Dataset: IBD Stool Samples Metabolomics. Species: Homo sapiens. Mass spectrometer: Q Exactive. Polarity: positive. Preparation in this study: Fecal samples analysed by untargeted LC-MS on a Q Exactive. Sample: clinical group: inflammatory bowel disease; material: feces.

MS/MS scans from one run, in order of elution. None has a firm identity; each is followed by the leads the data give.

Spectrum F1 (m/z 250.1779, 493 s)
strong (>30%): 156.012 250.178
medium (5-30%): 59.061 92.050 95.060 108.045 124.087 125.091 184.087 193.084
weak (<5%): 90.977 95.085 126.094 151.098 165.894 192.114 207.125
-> Ion formula C13H25NNaO2+; adduct and structure open. Another ion of the same compound would help confirm this.

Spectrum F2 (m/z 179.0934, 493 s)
strong (>30%): 137.083 [C6H9N4+ (C2H2O lost)]
medium (5-30%): 95.061 [C5H7N2+ (C3H4N2O lost)] 96.056 [C4H6N3+ (C4H5NO lost)] 97.076 [C5H9N2+ (C3H2N2O lost)] 110.072 [C5H8N3+ (C3H3NO lost)] 116.972 122.072 [C6H8N3+ (C2H3NO lost)] 123.080 135.117 136.087 [C7H10N3+ (HNCO lost)] 138.086 138.092 138.103 139.098 139.988 161.082 [C8H9N4+ (H2O lost)] 162.103 179.093 [precursor]
-> Likely formula C8H10N4O ([M+H]+, ion C8H11N4O+).

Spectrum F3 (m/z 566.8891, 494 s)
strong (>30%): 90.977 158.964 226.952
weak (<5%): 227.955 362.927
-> Reads as inorganic or metal-containing ion.
